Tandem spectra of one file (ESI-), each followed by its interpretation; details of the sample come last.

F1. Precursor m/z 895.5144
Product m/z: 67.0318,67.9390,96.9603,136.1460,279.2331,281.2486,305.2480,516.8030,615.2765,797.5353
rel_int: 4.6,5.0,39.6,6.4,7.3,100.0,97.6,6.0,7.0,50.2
assignment: -,-,-,-,C18H31O2-,C18H33O2-,C20H33O2-,-,-,C45H78ClO9- (loss of H3PO4)
ID: Likely the lipid PI 36:3 (C45H81O13P, [M+Cl]-). This ion alone may not settle the call.

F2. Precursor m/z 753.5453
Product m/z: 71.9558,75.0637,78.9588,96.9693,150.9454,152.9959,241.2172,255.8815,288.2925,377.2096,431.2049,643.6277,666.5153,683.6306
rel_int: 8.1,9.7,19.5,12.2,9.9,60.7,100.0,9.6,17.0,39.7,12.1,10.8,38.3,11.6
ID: Formula candidates: C43H78O8P- (score 0.68, explains 59%). The first would be C43H79O8P as [M-H]-. Assuming C43H78O8P-: peaks explained: 377.2096 C18H34O6P-, 241.2172 C15H29O2-, 152.9959 C3H6O5P-, 96.9693 H2O4P-, 78.9588 O3P-. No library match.

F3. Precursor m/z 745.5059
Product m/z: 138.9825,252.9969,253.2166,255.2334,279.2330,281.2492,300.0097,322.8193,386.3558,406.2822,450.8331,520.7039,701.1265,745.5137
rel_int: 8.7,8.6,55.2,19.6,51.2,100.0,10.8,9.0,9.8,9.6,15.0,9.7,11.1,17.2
assignment: -,-,C16H29O2-,C16H31O2-,C18H31O2-,C18H33O2-,-,-,-,-,-,-,-,-
ID: Best ion formula, uncertain: C40H74O10P-.

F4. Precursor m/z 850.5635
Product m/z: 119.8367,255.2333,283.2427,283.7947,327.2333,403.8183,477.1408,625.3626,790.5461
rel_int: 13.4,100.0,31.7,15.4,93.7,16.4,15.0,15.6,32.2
assignment: -,C16H31O2-,C21H31-,-,C22H31O2-,-,-,-,-
ID: Likely the lipid PC 38:6 (C46H80NO8P, [M+HCOO]-).

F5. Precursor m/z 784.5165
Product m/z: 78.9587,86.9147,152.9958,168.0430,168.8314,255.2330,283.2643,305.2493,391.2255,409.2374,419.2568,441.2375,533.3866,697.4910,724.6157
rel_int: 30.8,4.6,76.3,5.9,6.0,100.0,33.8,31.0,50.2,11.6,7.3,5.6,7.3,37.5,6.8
assignment: O3P-,-,C3H6O5P-,C4H11NO4P-,-,C16H31O2-,C18H35O2-,C20H33O2-,C19H36O6P-,-,C21H40O6P-,-,C32H53O6-,-,-
ID: Likely formula C42H76NO10P ([M-H]-, ion C42H75NO10P-). Class: Glycerophospholipids.

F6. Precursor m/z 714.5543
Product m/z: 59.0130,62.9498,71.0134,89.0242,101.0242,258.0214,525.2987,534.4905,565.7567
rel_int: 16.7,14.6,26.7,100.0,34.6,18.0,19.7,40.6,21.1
assignment: C2H3O2-,-,C3H3O2-,C3H5O3-,C4H5O3-,-,-,C34H64NO3- (loss of C6H12O6),-
ID: Likely the lipid HexCer 34:1;O3 (C40H77NO9, [M-H]-).

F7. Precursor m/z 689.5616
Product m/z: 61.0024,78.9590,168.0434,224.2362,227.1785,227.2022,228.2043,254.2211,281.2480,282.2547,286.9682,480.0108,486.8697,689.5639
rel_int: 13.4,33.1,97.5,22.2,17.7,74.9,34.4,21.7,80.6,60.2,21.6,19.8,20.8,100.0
assignment: -,O3P-,C4H11NO4P-,-,-,C14H27O2-,-,-,C18H33O2-,-,-,-,-,C38H78N2O6P- precursor
ID: Likely formula C38H79N2O6P ([M-H]-, ion C38H78N2O6P-).

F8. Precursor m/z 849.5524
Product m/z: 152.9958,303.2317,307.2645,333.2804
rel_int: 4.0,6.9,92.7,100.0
assignment: C3H6O5P-,-,C20H35O2-,C22H37O2-
ID: Tentatively the lipid PI 35:1 (C44H83O13P, [M-H]-).

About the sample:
Species: Homo sapiens
Acquired on: Thermo Q Exactive Orbitrap
Preparation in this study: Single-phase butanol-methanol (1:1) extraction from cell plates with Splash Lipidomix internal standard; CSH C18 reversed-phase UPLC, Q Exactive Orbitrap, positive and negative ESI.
Material: LNCaP AI cells
Extract: butanol-methanol (1:1)
Method: negative polarity, reversed-phase C18
Strain: LNCaP AI
Sample: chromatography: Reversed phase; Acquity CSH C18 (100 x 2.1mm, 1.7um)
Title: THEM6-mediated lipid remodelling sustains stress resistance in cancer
